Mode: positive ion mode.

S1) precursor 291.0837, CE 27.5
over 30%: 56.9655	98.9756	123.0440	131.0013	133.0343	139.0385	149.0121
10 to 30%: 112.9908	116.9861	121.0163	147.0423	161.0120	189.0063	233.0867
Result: Small ions: 123.0440 C7H7O2+. No confident formula. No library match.

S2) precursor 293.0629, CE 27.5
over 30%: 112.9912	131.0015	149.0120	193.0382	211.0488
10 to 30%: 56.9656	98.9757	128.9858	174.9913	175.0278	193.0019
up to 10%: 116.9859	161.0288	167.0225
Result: Likely metal adduct ion. Confidence 0.50.

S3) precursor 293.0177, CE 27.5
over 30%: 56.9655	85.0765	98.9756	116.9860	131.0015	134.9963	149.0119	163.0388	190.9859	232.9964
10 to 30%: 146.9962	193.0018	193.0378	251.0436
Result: Neutral losses: C2H4O2 to 232.9964, C6H8O6 to 116.9860. Small ions: 85.0765 C4H9N2+. No confident formula. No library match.

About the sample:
Source given for the study: Dioscorea bulbifera
Instrument: Q Exactive
Dataset: Reference metabolome of Dioscorea bulbifera, several tissues, redundant spectra removed
